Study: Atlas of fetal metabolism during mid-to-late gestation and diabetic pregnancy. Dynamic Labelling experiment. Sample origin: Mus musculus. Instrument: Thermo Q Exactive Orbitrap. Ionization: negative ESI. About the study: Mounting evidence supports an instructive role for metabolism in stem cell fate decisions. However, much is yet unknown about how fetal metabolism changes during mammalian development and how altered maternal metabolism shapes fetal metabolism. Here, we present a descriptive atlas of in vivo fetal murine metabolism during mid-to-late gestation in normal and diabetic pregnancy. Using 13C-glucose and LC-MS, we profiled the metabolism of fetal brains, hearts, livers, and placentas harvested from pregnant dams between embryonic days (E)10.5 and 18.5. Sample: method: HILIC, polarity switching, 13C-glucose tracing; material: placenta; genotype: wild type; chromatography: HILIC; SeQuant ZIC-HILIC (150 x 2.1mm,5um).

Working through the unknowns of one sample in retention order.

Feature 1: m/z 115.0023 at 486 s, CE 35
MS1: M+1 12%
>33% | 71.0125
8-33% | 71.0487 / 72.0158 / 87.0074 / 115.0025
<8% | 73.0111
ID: Precursor loses CO to 87.0074, CO2 to 71.0125.

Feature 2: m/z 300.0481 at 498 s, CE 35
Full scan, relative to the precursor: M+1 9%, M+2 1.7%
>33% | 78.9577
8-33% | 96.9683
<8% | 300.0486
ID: Likely formula C8H16NO9P ([M-H]-, ion C8H15NO9P-).

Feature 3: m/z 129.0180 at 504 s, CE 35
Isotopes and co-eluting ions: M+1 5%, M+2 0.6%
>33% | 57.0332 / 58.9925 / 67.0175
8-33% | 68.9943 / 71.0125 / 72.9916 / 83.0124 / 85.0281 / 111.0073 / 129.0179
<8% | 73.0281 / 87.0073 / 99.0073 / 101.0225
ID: Precursor loses H2O to 111.0073, CO2 to 85.0281, CH2O2 to 83.0124.

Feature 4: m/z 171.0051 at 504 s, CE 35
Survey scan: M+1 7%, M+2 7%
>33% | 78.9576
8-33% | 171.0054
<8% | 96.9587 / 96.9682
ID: Tentatively Glycerol 3-phosphate, O=P(O)(O)OCC(O)CO (C3H9O6P, [M-H]-).

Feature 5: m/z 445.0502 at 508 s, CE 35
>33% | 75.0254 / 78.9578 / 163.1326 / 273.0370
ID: The ion is C11H19N4O11P2-. This scan alone may not settle the call.

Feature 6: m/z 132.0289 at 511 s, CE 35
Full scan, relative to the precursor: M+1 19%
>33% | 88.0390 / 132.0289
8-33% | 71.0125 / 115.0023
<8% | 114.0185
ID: Precursor loses NH3 to 115.0023, CO2 to 88.0390.

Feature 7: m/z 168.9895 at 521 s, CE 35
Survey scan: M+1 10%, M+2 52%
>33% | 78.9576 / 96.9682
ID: [M-H]- of C3H7O6P, probably Dihydroxyacetone phosphate, O=C(CO)COP(=O)(O)O.

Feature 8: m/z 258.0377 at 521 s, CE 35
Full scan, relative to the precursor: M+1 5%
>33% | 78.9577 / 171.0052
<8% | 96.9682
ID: Ion formula probably C6H13NO8P-. This scan alone may not settle the call.

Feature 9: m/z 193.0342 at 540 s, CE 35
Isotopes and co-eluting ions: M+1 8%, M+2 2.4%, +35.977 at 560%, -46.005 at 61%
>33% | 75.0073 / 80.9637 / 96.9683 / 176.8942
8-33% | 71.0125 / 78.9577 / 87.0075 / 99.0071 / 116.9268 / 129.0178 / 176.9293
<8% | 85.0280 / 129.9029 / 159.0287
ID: Likely inorganic or metal-containing ion. Confidence 0.80.

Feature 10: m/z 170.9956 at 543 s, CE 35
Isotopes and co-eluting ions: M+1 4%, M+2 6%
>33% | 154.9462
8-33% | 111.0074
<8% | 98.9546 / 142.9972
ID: Likely inorganic or metal-containing ion. Confidence 0.80.

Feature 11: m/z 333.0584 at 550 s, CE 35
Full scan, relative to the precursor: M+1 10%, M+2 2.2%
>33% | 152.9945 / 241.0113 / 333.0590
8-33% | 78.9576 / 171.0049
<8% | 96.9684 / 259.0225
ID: Tentative formulas, best first: C10H14N4O7P- 0.10; C11H13N2O10- 0.09.

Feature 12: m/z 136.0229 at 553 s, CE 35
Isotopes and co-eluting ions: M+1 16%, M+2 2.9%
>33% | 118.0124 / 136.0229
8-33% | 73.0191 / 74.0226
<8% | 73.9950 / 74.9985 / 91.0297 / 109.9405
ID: Precursor loses H2O to 118.0124.

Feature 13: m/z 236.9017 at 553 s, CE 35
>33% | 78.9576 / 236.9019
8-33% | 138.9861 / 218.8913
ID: Likely inorganic or metal-containing ion. Confidence 0.80.

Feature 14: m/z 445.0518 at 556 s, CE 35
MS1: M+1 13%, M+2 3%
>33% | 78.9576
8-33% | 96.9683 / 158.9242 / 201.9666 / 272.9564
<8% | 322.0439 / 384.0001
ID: [M-H]- of C11H20N4O11P2, probably Cdp-ethanolamine, NCCOP(=O)(O)OP(=O)(O)OCC1OC(n2ccc(N)nc2=O)C(O)C1O.

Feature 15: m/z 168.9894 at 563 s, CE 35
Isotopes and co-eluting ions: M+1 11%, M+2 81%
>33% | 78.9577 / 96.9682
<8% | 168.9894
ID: The ion is C3H6O6P-.
